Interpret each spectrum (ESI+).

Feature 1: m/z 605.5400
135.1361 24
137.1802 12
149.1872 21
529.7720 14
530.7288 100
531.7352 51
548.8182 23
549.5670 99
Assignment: Ion formula probably C39H71O4+. The selected precursor is its M+2 isotope peak. Retention time: 3425 s.

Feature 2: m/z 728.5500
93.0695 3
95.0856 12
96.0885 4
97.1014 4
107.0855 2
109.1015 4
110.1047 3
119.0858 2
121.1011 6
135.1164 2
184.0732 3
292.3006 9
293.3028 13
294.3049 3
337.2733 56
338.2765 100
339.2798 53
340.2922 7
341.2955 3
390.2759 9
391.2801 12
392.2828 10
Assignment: Small ions: 121.1011 C9H13+, 95.0856 C7H11+. Retention time: 3409 s.

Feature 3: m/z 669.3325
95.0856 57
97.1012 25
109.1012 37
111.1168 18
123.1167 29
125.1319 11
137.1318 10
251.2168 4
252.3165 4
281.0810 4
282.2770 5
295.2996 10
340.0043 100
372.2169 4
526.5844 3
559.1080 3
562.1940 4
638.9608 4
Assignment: Small ions: 137.1318 C10H17+, 125.1319 C9H17+, 123.1167 C9H15+, 111.1168 C8H15+, 109.1012 C8H13+, 97.1012 C7H13+, 95.0856 C7H11+. Retention time: 3424 s.

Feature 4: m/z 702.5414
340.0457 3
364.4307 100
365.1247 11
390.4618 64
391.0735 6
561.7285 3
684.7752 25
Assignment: Ion formula probably C39H77NO7P+. Some main peaks are unassigned, so the spectrum may be mixed. Retention time: 3490 s.

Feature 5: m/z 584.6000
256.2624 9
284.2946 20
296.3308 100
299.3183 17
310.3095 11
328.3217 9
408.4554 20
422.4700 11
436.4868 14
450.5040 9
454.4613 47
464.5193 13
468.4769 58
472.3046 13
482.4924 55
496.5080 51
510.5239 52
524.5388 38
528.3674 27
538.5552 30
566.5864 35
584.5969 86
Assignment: Ion formula probably C37H78NO3+. Retention time: 3457 s.
Annotated peaks: 256.2624 C16H34NO+; 284.2946 C18H38NO+; 296.3308 C20H42N+; 310.3095 C20H40NO+; 328.3217 C20H42NO2+; 408.4554 C28H58N+; 422.4700 C29H60N+; 436.4868 C30H62N+; 450.5040 C31H64N+; 454.4613 C29H60NO2+; 464.5193 C32H66N+; 468.4769 C30H62NO2+; 482.4924 C31H64NO2+; 496.5080 C32H66NO2+ loss of C5H12O; 510.5239 C33H68NO2+ loss of C4H10O; 524.5388 C34H70NO2+ loss of C3H8O; 538.5552 C35H72NO2+ loss of C2H6O; 566.5864 C37H76NO2+ loss of H2O; 584.5969 C37H78NO3+ (precursor)

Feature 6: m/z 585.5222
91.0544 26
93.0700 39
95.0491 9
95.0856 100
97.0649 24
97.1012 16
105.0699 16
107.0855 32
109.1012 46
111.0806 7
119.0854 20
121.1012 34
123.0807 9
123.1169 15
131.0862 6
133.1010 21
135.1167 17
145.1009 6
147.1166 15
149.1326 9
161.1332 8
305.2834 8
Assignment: Ion formula probably C39H69O3+. Another ion of the same compound would help confirm this. Retention time: 3414 s.
Annotated peaks: 91.0544 C7H7+; 93.0700 C7H9+; 95.0491 C6H7O+; 95.0856 C7H11+; 97.0649 C6H9O+; 97.1012 C7H13+; 105.0699 C8H9+; 107.0855 C8H11+; 109.1012 C8H13+; 111.0806 C7H11O+; 119.0854 C9H11+; 121.1012 C9H13+; 123.0807 C8H11O+; 123.1169 C9H15+; 131.0862 C10H11+; 133.1010 C10H13+; 135.1167 C10H15+; 145.1009 C11H13+; 147.1166 C11H15+; 149.1326 C11H17+; 161.1332 C12H17+; 305.2834 C21H37O+

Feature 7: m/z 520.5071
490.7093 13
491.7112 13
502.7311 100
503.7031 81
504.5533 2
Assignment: Ion formula C34H66NO2+; adduct and structure open. This scan alone may not settle the call. Some main peaks are unassigned, so the spectrum may be mixed. Retention time: 3394 s.

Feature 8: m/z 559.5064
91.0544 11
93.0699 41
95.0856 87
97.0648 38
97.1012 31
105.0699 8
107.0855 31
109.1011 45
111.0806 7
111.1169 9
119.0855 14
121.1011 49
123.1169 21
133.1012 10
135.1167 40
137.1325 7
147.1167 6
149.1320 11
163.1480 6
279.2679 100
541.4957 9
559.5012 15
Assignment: Ion formula probably C37H67O3+. Retention time: 3394 s.
Annotated peaks: 91.0544 C7H7+; 93.0699 C7H9+; 95.0856 C7H11+; 97.0648 C6H9O+; 97.1012 C7H13+; 105.0699 C8H9+; 107.0855 C8H11+; 109.1011 C8H13+; 111.0806 C7H11O+; 111.1169 C8H15+; 119.0855 C9H11+; 121.1011 C9H13+; 123.1169 C9H15+; 133.1012 C10H13+; 135.1167 C10H15+; 137.1325 C10H17+; 147.1167 C11H15+; 149.1320 C11H17+; 163.1480 C12H19+; 279.2679 C19H35O+; 541.4957 C37H65O2+ loss of H2O

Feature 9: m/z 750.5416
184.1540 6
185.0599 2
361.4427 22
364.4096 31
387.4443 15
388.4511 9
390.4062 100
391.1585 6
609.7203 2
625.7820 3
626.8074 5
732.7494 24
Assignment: Ion formula C43H77NO7P+; adduct and structure open. This scan alone may not settle the call. Retention time: 3384 s.

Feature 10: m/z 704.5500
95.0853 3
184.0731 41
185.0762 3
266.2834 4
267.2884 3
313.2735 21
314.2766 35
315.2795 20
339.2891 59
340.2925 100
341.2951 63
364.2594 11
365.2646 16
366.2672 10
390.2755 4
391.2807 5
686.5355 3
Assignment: Ion formula probably C39H77NO7P+. The selected precursor is its M+2 isotope peak. Retention time: 3493 s.

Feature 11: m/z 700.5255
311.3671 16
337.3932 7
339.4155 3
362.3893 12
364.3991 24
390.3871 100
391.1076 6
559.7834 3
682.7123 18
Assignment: Tentatively the lipid PE 34:1 (C39H76NO8P, [M+H-H2O]+). This scan alone may not settle the call. Retention time: 3381 s.
Annotated peaks: 311.3671 C22H47+

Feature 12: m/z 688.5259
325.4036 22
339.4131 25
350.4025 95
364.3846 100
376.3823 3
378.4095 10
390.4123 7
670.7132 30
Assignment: Ion formula C38H75NO7P+; adduct and structure open. This scan alone may not settle the call. Some main peaks are unassigned, so the spectrum may be mixed. Retention time: 3425 s.

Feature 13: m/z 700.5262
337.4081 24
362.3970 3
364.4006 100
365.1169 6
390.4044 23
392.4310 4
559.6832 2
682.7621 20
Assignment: Ion formula probably C39H75NO7P+. Some main peaks are unassigned, so the spectrum may be mixed. Retention time: 3442 s.

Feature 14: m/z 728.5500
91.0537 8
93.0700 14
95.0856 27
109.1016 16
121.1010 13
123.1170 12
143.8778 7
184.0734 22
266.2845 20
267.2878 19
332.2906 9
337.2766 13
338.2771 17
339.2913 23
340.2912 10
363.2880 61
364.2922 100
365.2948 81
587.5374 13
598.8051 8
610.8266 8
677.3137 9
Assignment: Small ions: 123.1170 C9H15+, 121.1010 C9H13+, 109.1016 C8H13+, 95.0856 C7H11+, 93.0700 C7H9+, 91.0537 C7H7+. Retention time: 3469 s.

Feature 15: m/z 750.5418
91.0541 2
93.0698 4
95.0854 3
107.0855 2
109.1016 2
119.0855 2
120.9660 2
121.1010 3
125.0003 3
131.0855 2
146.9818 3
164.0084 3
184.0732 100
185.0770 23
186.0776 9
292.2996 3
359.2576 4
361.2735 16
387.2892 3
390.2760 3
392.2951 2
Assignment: Ion formula probably C43H77NO7P+. Retention time: 3449 s.
Annotated peaks: 184.0732 C5H15NO4P+; 359.2576 C23H35O3+; 361.2735 C23H37O3+

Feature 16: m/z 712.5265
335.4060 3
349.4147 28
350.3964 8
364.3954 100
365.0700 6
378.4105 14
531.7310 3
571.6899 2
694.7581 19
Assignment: Ion formula C40H75NO7P+; adduct and structure open. This scan alone may not settle the call. Retention time: 3412 s.
Annotated peaks: 364.3954 C25H50N+; 378.4105 C26H52N+

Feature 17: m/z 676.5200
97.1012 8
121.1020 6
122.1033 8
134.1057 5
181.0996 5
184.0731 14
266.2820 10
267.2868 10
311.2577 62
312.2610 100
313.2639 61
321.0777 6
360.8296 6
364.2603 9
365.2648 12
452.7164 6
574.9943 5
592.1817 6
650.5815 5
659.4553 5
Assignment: Small ions: 121.1020 C9H13+, 97.1012 C7H13+. Retention time: 3337 s.

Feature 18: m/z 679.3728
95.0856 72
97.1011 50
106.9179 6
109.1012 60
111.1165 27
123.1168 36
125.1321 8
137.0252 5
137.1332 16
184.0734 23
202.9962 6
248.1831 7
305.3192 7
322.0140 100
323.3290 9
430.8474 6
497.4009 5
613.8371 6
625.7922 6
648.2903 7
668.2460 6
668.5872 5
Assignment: Small ions: 137.1332 C10H17+, 125.1321 C9H17+, 123.1168 C9H15+, 111.1165 C8H15+, 109.1012 C8H13+, 97.1011 C7H13+, 95.0856 C7H11+. Retention time: 3375 s.

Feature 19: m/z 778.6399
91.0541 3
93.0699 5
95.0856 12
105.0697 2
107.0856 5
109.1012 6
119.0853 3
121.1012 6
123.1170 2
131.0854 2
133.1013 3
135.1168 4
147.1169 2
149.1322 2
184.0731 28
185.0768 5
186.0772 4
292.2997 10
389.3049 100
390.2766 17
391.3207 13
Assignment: Small ions: 121.1012 C9H13+, 109.1012 C8H13+, 107.0856 C8H11+, 95.0856 C7H11+, 93.0699 C7H9+. Retention time: 3493 s.

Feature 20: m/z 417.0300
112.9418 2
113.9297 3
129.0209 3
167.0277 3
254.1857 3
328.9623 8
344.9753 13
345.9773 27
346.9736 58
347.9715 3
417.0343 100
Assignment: Likely inorganic or metal-containing ion. Retention time: 3374 s.

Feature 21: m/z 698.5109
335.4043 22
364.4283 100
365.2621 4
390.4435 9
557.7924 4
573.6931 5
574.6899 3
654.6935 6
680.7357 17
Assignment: Ion formula C39H73NO7P+; adduct and structure open. This scan alone may not settle the call. Some main peaks are unassigned, so the spectrum may be mixed. Retention time: 3345 s.

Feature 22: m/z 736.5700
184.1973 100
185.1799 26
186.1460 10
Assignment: Ion formula probably C43H78NO8+. This scan alone may not settle the call. Some main peaks are unassigned, so the spectrum may be mixed. Retention time: 3356 s.

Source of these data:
Organism or sample type: Homo sapiens
Instrument: LTQ Orbitrap Velos
This injection: time: 48 h; material: primary human airway epithelial cells; method: lipidomics LC-MS/MS positive mode, HSS T3 column, LTQ Orbitrap Velos; treatment: mock infection
Dataset: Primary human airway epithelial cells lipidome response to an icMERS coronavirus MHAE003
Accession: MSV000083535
